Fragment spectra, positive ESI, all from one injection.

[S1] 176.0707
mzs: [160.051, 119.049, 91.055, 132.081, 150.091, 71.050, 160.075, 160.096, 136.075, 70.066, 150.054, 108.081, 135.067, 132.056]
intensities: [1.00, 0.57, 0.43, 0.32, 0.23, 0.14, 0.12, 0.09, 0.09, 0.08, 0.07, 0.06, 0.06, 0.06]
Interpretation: The ion is C10H10NO2+. A better scan would help confirm this. (p = 0.97). It comes off at 5.1 min.
Peak formulas, by exact mass: 71.050 = C4H7O+; 91.055 = C7H7+; 119.049 = C8H7O+; 132.081 = C9H10N+; 150.054 = C8H8NO2+

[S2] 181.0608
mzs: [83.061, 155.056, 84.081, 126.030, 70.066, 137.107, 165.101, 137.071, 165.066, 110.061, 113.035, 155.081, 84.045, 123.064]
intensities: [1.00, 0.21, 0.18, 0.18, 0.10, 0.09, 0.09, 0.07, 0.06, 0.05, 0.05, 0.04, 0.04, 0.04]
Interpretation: Ion formula probably C8H9N2O3+. (p = 0.63). It comes off at 5.1 min.
Peak formulas, by exact mass: 83.061 = C4H7N2+; 84.045 = C4H6NO+; 110.061 = C6H8NO+; 113.035 = C4H5N2O2+; 137.071 = C7H9N2O+

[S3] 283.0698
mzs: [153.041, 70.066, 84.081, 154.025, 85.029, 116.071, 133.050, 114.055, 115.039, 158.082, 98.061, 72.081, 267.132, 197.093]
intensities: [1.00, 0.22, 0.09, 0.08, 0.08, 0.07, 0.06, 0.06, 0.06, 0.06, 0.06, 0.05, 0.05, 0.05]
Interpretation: Fragments with one fitting formula: 133.050 C5H9O4+, 116.071 C5H10NO2+, 115.039 C5H7O3+, 114.055 C5H8NO2+, 98.061 C5H8NO+. It comes off at 5.2 min.

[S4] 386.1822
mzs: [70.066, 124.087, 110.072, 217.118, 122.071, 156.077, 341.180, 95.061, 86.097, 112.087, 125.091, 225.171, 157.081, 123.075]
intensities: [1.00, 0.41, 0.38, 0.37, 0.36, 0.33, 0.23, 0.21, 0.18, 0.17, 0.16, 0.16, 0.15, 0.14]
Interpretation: Ion formula probably C19H24N5O4+. The call may need more than this one scan. (p = 0.67). It comes off at 5.2 min.
Peak formulas, by exact mass: 70.066 = C4H8N+; 86.097 = C5H12N+; 95.061 = C5H7N2+; 110.072 = C5H8N3+; 112.087 = C5H10N3+; 122.071 = C6H8N3+; 124.087 = C6H10N3+; 156.077 = C6H10N3O2+; 217.118 = C9H17N2O4+

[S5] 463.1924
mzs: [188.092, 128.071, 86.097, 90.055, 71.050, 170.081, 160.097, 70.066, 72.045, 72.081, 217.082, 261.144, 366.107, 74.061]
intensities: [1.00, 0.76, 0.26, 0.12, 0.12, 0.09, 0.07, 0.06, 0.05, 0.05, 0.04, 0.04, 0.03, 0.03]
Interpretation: Fragments with one fitting formula: 160.097 C7H14NO3+, 128.071 C6H10NO2+, 90.055 C3H8NO2+, 72.045 C3H6NO+. It comes off at 5.2 min.

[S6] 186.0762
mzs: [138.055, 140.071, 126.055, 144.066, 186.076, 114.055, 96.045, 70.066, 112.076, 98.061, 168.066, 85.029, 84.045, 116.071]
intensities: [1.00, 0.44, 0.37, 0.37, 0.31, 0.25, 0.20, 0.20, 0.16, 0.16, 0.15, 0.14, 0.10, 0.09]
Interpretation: The ion is C8H12NO4+. A better scan would help confirm this. (p = 0.98). It comes off at 5.2 min.
Peak formulas, by exact mass: 70.066 = C4H8N+; 84.045 = C4H6NO+; 85.029 = C4H5O2+; 96.045 = C5H6NO+; 98.061 = C5H8NO+; 112.076 = C6H10NO+; 114.055 = C5H8NO2+; 116.071 = C5H10NO2+; 126.055 = C6H8NO2+; 138.055 = C7H8NO2+; 140.071 = C7H10NO2+; 144.066 = C6H10NO3+; 168.066 = C8H10NO3+; 186.076 = C8H12NO4+ precursor

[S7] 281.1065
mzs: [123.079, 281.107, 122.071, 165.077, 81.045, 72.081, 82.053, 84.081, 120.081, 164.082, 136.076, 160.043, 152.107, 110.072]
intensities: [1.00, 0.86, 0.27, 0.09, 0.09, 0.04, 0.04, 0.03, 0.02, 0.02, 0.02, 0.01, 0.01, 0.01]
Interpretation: [M+H]+ of C12H16N4O2S; best candidate, uncertain: Cc1ncc(Cn2c(C)c(CCO)sc2=O)c(N)n1. (p = 0.66). It comes off at 5.2 min.
Peak formulas, by exact mass: 81.045 = C4H5N2+; 122.071 = C6H8N3+; 123.079 = C6H9N3+•; 165.077 = C7H9N4O+; 281.107 = C12H17N4O2S+ precursor
Chance of each structure for C12H16N4O2S [M+H]+: Cc1ncc(Cn2c(C)c(CCO)sc2=O)c(N)n1 0.66; other 0.34

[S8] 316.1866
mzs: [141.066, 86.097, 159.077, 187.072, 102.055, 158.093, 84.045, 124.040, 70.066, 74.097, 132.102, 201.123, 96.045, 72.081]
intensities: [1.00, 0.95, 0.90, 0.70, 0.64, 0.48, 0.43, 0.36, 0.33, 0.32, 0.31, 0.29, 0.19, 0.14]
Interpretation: Ion formula probably C14H26N3O5+. (p = 0.81). It comes off at 5.2 min.
Peak formulas, by exact mass: 70.066 = C4H8N+; 72.081 = C4H10N+; 74.097 = C4H12N+; 84.045 = C4H6NO+; 86.097 = C5H12N+; 96.045 = C5H6NO+; 102.055 = C4H8NO2+; 124.040 = C6H6NO2+; 132.102 = C6H14NO2+; 141.066 = C6H9N2O2+; 158.093 = C6H12N3O2+; 159.077 = C6H11N2O3+; 187.072 = C7H11N2O4+; 201.123 = C9H17N2O3+

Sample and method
Species: Streptomyces clavuligerus
Strain: ATCC 27064
Genotype: wild type
Project: Streptomyces clavuligerus Lab
Keywords: Specialized metabolites
Accession: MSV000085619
